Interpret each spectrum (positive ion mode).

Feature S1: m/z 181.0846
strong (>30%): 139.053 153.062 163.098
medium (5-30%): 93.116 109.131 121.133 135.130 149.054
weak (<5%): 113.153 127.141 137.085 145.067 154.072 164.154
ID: Ion formula probably C10H13O3+. This scan alone may not settle the call. Much of the strong signal is not assigned to this ion. tR 11.2 min.

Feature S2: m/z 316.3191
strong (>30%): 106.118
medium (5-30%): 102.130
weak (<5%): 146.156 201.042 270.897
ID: Ion formula probably C19H42NO2+. This scan alone may not settle the call. Much of the strong signal is not assigned to this ion. tR 11.2 min.

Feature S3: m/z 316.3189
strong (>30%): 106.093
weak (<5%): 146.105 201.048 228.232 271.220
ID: Ion formula probably C19H42NO2+. This scan alone may not settle the call. Much of the strong signal is not assigned to this ion. tR 11.3 min.

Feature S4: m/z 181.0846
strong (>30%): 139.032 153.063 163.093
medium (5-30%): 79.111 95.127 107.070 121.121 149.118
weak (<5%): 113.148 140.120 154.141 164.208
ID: Ion formula probably C10H13O3+. This scan alone may not settle the call. Much of the strong signal is not assigned to this ion. tR 11.3 min.

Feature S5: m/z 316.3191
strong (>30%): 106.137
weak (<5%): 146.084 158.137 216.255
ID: Ion formula probably C19H42NO2+. This scan alone may not settle the call. Much of the strong signal is not assigned to this ion. tR 11.3 min.

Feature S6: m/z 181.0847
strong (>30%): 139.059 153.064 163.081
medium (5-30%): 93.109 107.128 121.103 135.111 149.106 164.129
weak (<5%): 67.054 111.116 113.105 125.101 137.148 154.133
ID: Ion formula probably C10H13O3+. This scan alone may not settle the call. Much of the strong signal is not assigned to this ion. tR 11.3 min.

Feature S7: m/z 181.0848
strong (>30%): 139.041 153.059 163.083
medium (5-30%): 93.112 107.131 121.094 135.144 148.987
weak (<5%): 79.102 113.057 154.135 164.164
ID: Ion formula probably C10H13O3+. This scan alone may not settle the call. Much of the strong signal is not assigned to this ion. tR 11.3 min.

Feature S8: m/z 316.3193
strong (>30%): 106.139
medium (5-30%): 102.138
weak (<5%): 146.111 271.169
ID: Ion formula probably C19H42NO2+. This scan alone may not settle the call. Much of the strong signal is not assigned to this ion. tR 11.3 min.

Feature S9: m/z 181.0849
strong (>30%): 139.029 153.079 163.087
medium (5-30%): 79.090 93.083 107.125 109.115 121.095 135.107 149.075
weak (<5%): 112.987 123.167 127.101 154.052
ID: Ion formula probably C10H13O3+. This scan alone may not settle the call. Much of the strong signal is not assigned to this ion. tR 11.3 min.

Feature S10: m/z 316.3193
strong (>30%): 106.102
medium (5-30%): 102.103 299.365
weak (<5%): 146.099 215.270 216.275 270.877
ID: Ion formula probably C19H42NO2+. This scan alone may not settle the call. Much of the strong signal is not assigned to this ion. tR 11.3 min.

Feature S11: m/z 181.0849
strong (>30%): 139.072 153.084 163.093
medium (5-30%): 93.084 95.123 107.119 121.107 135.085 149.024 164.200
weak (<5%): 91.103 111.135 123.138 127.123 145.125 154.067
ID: Ion formula probably C10H13O3+. This scan alone may not settle the call. Much of the strong signal is not assigned to this ion. tR 11.3 min.

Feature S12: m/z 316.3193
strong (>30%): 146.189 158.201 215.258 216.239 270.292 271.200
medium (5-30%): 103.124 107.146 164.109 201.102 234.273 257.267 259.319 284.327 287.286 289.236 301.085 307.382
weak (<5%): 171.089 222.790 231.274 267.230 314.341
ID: Ion formula probably C19H42NO2+. This scan alone may not settle the call. Much of the strong signal is not assigned to this ion. tR 11.3 min.

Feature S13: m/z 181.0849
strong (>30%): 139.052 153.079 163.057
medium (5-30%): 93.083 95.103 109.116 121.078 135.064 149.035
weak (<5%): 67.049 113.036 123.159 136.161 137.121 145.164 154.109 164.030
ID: Ion formula probably C10H13O3+. This scan alone may not settle the call. Much of the strong signal is not assigned to this ion. tR 11.3 min.

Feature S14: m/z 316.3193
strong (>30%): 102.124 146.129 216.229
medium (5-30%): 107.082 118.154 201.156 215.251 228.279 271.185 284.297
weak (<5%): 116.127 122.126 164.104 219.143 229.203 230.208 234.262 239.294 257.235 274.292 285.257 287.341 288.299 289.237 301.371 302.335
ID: Ion formula probably C19H42NO2+. This scan alone may not settle the call. Much of the strong signal is not assigned to this ion. tR 11.3 min.

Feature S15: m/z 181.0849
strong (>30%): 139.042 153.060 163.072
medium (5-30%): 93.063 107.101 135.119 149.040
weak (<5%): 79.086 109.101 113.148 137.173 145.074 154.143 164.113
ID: Ion formula probably C10H13O3+. This scan alone may not settle the call. Much of the strong signal is not assigned to this ion. tR 11.3 min.

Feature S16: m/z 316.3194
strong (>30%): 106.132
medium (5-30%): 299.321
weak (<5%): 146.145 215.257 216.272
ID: Ion formula probably C19H42NO2+. This scan alone may not settle the call. Much of the strong signal is not assigned to this ion. tR 11.3 min.

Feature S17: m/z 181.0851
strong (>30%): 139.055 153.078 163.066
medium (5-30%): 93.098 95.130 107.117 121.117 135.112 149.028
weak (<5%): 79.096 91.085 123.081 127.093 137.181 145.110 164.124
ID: Ion formula probably C10H13O3+. This scan alone may not settle the call. Much of the strong signal is not assigned to this ion. tR 11.4 min.

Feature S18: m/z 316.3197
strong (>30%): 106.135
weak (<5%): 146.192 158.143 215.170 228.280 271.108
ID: Ion formula probably C19H42NO2+. This scan alone may not settle the call. Much of the strong signal is not assigned to this ion. tR 11.4 min.

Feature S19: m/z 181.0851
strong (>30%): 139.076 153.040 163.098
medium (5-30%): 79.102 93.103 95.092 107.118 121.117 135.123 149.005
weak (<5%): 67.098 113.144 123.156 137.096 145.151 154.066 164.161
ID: Ion formula probably C10H13O3+. This scan alone may not settle the call. Much of the strong signal is not assigned to this ion. tR 11.4 min.

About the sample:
Source: Homo sapiens
Mass spectrometer: LTQ Orbitrap Velos (Thermo Scientific)
Material: maternal plasma
Title: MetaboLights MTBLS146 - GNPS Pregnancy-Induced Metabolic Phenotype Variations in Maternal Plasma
